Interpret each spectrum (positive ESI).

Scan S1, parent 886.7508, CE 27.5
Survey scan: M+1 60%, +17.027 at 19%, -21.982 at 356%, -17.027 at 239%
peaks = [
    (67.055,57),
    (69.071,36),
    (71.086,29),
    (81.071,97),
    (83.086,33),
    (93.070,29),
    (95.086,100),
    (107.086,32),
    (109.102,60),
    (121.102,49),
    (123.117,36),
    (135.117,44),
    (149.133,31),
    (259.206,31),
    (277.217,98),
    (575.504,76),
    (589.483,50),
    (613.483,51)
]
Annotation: Ion formula probably C55H100NO7+. Eluted at 16.1 min.
Annotated peaks: m/z 67.055 C5H7+; m/z 69.071 C5H9+; m/z 71.086 C5H11+; m/z 81.071 C6H9+; m/z 83.086 C6H11+; m/z 93.070 C7H9+; m/z 95.086 C7H11+; m/z 107.086 C8H11+; m/z 109.102 C8H13+; m/z 277.217 C18H29O2+; m/z 575.504 C37H67O4+

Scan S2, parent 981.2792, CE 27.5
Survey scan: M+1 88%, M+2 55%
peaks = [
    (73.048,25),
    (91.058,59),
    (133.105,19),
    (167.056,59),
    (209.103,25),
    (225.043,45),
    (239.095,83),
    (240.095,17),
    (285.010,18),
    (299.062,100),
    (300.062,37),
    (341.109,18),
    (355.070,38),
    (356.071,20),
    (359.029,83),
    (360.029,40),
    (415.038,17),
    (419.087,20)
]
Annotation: Reads as siloxane background ion. (p = 0.95). Eluted at 16.1 min.

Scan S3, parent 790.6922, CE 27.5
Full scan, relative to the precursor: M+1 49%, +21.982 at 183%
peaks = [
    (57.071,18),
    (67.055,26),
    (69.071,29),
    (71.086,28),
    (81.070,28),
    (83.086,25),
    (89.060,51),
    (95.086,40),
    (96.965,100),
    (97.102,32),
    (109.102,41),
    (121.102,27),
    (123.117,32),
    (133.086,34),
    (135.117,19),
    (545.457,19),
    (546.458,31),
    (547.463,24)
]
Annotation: Ion formula probably C49H92NO6+. This scan alone may not settle the call. (p = 0.78). Eluted at 16.1 min.
Annotated peaks: m/z 57.071 C4H9+; m/z 67.055 C5H7+; m/z 69.071 C5H9+; m/z 71.086 C5H11+; m/z 81.070 C6H9+; m/z 83.086 C6H11+; m/z 95.086 C7H11+; m/z 97.102 C7H13+; m/z 109.102 C8H13+; m/z 547.463 C34H61NO4+•

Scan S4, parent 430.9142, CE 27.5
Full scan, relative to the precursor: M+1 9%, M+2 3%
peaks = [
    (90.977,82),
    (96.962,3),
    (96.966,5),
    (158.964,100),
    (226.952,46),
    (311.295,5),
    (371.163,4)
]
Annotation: Reads as salt cluster ion (C6H6O12Na7+). (p = 0.84). Eluted at 16.1 min.

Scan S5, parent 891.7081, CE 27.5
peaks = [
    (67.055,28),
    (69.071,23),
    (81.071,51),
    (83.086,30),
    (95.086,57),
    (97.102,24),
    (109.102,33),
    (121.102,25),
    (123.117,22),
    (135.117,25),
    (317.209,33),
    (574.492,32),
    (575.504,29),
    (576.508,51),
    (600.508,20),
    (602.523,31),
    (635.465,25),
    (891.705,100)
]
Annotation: Ion formula probably C55H96NaO7+. The spectrum may be mixed. Eluted at 16.1 min.
Annotated peaks: m/z 67.055 C5H7+; m/z 69.071 C5H9+; m/z 81.071 C6H9+; m/z 83.086 C6H11+; m/z 95.086 C7H11+; m/z 97.102 C7H13+; m/z 109.102 C8H13+; m/z 317.209 C18H30NaO3+; m/z 635.465 C39H64NaO5+; m/z 891.705 C55H96NaO7+ (precursor)

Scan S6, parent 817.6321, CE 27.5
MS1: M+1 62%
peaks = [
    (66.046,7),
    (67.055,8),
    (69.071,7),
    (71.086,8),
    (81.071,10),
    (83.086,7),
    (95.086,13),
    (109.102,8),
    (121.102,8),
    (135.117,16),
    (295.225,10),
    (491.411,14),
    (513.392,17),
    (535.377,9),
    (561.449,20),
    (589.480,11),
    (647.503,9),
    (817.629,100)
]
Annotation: Small ions: 109.102 C8H13+, 95.086 C7H11+, 83.086 C6H11+, 81.071 C6H9+, 71.086 C5H11+, 69.071 C5H9+, 67.055 C5H7+. Formula: undetermined. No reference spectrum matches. Eluted at 16.1 min.

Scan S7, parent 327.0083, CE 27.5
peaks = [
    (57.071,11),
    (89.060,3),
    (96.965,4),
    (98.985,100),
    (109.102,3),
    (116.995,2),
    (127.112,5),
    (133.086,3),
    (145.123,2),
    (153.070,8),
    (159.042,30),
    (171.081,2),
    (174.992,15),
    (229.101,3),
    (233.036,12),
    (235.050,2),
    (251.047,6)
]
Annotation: Ion formula probably C9H19Cl3O4P+. (p = 0.88) The spectrum may be mixed. Eluted at 16.1 min.
Annotated peaks: m/z 57.071 C4H9+; m/z 127.112 C8H15O+
Chance of each structure for C9H18Cl3O4P [M+H]+: 30% Tris(1-chloro-2-propyl)phosphate, CC(CCl)OP(=O)(OC(C)CCl)OC(C)CCl; 4% Tris(2-chloropropyl) phosphate, CC(Cl)COP(=O)(OCC(C)Cl)OCC(C)Cl; 66% not listed

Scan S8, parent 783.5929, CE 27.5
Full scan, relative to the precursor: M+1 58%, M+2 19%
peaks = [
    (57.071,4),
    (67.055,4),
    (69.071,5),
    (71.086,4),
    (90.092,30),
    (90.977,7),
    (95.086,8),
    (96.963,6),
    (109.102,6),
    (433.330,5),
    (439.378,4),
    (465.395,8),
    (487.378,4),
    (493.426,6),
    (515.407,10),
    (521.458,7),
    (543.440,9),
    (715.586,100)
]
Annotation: The ion is C47H84KO6+. This ion alone may not settle the call. Eluted at 16.1 min.

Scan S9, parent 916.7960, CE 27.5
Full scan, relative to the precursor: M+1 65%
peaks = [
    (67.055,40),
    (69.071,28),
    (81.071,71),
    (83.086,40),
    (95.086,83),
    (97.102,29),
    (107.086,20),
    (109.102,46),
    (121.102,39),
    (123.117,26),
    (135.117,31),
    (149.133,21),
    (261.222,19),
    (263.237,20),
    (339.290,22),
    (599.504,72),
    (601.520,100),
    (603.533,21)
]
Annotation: Ion formula probably C57H106NO7+. Eluted at 16.1 min.
Annotated peaks: m/z 67.055 C5H7+; m/z 69.071 C5H9+; m/z 81.071 C6H9+; m/z 83.086 C6H11+; m/z 95.086 C7H11+; m/z 97.102 C7H13+; m/z 107.086 C8H11+; m/z 109.102 C8H13+; m/z 261.222 C18H29O+; m/z 263.237 C18H31O+; m/z 339.290 C21H39O3+; m/z 599.504 C39H67O4+; m/z 601.520 C39H69O4+

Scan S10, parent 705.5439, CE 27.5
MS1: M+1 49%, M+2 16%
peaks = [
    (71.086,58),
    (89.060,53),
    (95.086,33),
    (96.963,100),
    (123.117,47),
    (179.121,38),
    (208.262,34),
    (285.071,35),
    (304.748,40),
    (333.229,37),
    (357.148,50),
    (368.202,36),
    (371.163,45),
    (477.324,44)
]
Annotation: Ion formula probably C39H78O8P+. This scan alone may not settle the call. Eluted at 16.2 min.

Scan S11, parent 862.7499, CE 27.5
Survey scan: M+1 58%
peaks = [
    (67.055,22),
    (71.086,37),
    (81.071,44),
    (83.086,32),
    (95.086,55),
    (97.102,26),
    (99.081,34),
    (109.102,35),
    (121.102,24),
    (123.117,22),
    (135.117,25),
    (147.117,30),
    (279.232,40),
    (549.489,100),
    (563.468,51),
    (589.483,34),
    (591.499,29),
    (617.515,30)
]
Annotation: Ion formula probably C53H100NO7+. Eluted at 16.2 min.
Annotated peaks: m/z 67.055 C5H7+; m/z 71.086 C5H11+; m/z 81.071 C6H9+; m/z 83.086 C6H11+; m/z 95.086 C7H11+; m/z 97.102 C7H13+; m/z 99.081 C6H11O+; m/z 109.102 C8H13+; m/z 147.117 C11H15+; m/z 549.489 C35H65O4+; m/z 563.468 C35H63O5+; m/z 591.499 C37H67O5+

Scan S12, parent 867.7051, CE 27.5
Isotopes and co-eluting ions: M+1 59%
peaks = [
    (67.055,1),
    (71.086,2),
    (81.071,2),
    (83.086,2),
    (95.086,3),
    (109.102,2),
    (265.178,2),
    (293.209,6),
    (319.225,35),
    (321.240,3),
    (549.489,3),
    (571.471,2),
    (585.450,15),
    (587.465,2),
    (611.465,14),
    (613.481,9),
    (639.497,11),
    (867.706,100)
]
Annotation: Ion formula probably C53H96NaO7+. Eluted at 16.2 min.
Annotated peaks: m/z 71.086 C5H11+; m/z 81.071 C6H9+; m/z 83.086 C6H11+; m/z 95.086 C7H11+; m/z 109.102 C8H13+; m/z 319.225 C18H32NaO3+; m/z 571.471 C35H64NaO4+; m/z 585.450 C35H62NaO5+; m/z 587.465 C35H64NaO5+; m/z 611.465 C37H64NaO5+; m/z 639.497 C39H68NaO5+; m/z 867.706 C53H96NaO7+ (precursor)

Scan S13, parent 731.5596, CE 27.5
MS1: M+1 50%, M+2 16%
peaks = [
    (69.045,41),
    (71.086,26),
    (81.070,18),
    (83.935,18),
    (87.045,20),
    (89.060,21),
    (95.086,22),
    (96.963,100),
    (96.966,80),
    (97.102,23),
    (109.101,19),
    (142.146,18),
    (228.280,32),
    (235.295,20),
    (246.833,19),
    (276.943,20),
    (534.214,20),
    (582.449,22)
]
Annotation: Ion formula probably C41H80O8P+. This scan alone may not settle the call. Eluted at 16.2 min.

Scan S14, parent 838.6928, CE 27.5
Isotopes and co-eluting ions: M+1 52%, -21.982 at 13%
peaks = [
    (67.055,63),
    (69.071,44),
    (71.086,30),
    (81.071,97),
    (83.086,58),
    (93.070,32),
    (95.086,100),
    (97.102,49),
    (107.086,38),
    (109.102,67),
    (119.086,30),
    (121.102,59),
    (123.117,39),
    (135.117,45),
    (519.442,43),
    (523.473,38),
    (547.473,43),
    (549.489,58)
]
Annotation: C53H92NO6+; most likely C53H88O6 as [M+NH4]+. No structure assigned. (p = 0.81). Eluted at 16.2 min.
Annotated peaks: m/z 67.055 C5H7+; m/z 69.071 C5H9+; m/z 71.086 C5H11+; m/z 81.071 C6H9+; m/z 83.086 C6H11+; m/z 93.070 C7H9+; m/z 95.086 C7H11+; m/z 97.102 C7H13+; m/z 107.086 C8H11+; m/z 109.102 C8H13+; m/z 119.086 C9H11+; m/z 519.442 C33H59O4+; m/z 523.473 C33H63O4+; m/z 547.473 C35H63O4+; m/z 549.489 C35H65O4+

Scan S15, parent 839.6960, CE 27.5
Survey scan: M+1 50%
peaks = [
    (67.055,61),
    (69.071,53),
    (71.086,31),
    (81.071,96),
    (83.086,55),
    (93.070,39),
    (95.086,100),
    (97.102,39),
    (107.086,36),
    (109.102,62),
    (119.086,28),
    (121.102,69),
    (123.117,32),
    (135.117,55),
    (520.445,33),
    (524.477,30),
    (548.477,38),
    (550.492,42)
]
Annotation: Ion formula probably C53H92NO6+. Eluted at 16.2 min.

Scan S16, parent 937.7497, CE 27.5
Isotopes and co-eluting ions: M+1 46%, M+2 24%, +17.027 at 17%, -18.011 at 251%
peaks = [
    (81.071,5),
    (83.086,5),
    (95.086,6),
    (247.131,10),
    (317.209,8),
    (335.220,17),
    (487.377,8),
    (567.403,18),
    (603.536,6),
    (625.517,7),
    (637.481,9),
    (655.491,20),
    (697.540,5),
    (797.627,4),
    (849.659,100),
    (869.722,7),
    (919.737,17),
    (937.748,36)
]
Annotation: Ion formula probably C57H102NaO8+. Eluted at 16.2 min.

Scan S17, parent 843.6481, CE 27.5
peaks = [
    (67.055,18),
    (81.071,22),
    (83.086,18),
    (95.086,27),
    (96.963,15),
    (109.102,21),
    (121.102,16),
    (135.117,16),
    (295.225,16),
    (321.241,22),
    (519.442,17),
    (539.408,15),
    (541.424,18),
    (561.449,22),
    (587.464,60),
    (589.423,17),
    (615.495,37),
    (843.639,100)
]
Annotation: Ion formula probably C53H88NaO6+. (p = 0.66) The spectrum may be mixed. Eluted at 16.2 min.
Annotated peaks: m/z 67.055 C5H7+; m/z 81.071 C6H9+; m/z 83.086 C6H11+; m/z 95.086 C7H11+; m/z 109.102 C8H13+; m/z 295.225 C16H32NaO3+; m/z 321.241 C18H34NaO3+; m/z 539.408 C33H56NaO4+; m/z 541.424 C33H58NaO4+

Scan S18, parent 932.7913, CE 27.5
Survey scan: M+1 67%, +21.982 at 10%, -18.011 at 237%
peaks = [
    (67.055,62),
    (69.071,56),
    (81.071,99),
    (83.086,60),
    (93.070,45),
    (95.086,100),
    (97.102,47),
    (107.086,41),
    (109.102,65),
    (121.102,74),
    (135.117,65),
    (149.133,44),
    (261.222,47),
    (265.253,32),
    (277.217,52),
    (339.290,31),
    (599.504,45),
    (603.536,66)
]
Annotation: Ion formula probably C57H106NO8+. Eluted at 16.2 min.
Annotated peaks: m/z 67.055 C5H7+; m/z 69.071 C5H9+; m/z 81.071 C6H9+; m/z 83.086 C6H11+; m/z 93.070 C7H9+; m/z 95.086 C7H11+; m/z 97.102 C7H13+; m/z 107.086 C8H11+; m/z 109.102 C8H13+; m/z 261.222 C18H29O+; m/z 277.217 C18H29O2+; m/z 339.290 C21H39O3+; m/z 599.504 C39H67O4+; m/z 603.536 C39H71O4+

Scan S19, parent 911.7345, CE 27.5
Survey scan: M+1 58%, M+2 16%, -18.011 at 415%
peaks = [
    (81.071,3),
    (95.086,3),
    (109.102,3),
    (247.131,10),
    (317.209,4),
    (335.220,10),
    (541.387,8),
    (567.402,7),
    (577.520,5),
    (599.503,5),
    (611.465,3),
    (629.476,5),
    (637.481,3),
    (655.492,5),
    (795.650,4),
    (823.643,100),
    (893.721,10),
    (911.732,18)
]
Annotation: Ion formula probably C55H100NaO8+. Eluted at 16.2 min.

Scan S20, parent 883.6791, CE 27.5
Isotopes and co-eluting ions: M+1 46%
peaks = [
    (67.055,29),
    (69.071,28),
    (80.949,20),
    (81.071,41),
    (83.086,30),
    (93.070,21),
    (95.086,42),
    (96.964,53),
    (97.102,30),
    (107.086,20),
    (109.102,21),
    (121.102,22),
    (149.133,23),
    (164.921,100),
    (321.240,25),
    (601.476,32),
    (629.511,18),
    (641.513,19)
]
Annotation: Ion formula probably C53H96KO7+. Class: Glycerolipids. This ion alone may not settle the call. (p = 0.89). Eluted at 16.2 min.
Annotated peaks: m/z 67.055 C5H7+; m/z 69.071 C5H9+; m/z 81.071 C6H9+; m/z 83.086 C6H11+; m/z 93.070 C7H9+; m/z 95.086 C7H11+; m/z 97.102 C7H13+; m/z 107.086 C8H11+; m/z 109.102 C8H13+; m/z 641.513 C36H74KO6+

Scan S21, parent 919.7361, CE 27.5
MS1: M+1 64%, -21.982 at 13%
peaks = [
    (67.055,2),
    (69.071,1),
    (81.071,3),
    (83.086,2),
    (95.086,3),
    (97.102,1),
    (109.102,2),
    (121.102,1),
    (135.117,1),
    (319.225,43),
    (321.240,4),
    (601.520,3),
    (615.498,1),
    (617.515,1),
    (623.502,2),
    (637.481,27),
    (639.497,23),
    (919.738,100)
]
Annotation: Ion formula probably C57H100NaO7+. Eluted at 16.3 min.
Annotated peaks: m/z 67.055 C5H7+; m/z 81.071 C6H9+; m/z 95.086 C7H11+; m/z 109.102 C8H13+; m/z 319.225 C18H32NaO3+; m/z 623.502 C39H68NaO4+; m/z 637.481 C39H66NaO5+; m/z 639.497 C39H68NaO5+; m/z 919.738 C57H100NaO7+ (precursor)

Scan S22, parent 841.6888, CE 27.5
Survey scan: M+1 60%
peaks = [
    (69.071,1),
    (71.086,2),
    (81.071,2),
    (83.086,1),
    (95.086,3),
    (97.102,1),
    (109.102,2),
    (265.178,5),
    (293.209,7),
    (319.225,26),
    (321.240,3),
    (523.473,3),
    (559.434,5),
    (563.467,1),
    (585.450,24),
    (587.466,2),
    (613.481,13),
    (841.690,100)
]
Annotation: Ion formula probably C51H94NaO7+. Eluted at 16.3 min.
Annotated peaks: m/z 69.071 C5H9+; m/z 71.086 C5H11+; m/z 81.071 C6H9+; m/z 83.086 C6H11+; m/z 95.086 C7H11+; m/z 97.102 C7H13+; m/z 109.102 C8H13+; m/z 265.178 C14H26NaO3+; m/z 293.209 C16H30NaO3+; m/z 319.225 C18H32NaO3+; m/z 321.240 C18H34NaO3+; m/z 559.434 C33H60NaO5+; m/z 563.467 C33H64NaO5+; m/z 585.450 C35H62NaO5+; m/z 587.466 C35H64NaO5+; m/z 613.481 C37H66NaO5+; m/z 841.690 C51H94NaO7+ (precursor)

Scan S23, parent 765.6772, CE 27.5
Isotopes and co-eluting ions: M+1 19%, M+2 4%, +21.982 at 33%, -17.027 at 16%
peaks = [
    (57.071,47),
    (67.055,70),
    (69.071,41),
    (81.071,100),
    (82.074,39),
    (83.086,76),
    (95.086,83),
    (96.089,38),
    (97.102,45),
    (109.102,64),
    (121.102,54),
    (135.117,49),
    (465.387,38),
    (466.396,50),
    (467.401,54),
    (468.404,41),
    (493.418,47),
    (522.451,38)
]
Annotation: Small ions: 109.102 C8H13+, 97.102 C7H13+, 95.086 C7H11+, 83.086 C6H11+, 81.071 C6H9+, 69.071 C5H9+, 67.055 C5H7+, 57.071 C4H9+. Formula: undetermined. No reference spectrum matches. Eluted at 16.3 min.

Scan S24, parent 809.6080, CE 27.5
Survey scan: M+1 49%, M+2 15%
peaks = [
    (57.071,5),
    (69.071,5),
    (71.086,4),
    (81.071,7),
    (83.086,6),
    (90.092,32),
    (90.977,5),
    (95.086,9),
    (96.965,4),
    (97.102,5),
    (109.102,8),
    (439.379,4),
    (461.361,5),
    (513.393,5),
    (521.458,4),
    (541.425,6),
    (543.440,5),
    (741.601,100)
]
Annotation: The ion is C49H86KO6+. This ion alone may not settle the call. Eluted at 16.3 min.

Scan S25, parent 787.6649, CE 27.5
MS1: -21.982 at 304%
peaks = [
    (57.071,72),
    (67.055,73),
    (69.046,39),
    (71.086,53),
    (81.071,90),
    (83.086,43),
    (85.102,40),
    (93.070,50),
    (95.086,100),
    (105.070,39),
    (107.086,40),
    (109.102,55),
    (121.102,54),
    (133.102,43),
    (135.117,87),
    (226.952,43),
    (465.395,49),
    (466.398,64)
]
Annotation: Ion formula probably C49H88NO6+. Eluted at 16.3 min.

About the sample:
Sample origin: Homo sapiens
Mass spectrometer: Thermo Q Exactive Orbitrap
Study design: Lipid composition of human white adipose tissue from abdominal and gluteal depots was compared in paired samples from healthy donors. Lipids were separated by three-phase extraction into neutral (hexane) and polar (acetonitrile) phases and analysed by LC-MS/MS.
This injection: material: adipose tissue; clinical group: healthy; extract: hexane phase (neutral lipids); sample source: Gluteal WAT; extraction phase: HEX
Project: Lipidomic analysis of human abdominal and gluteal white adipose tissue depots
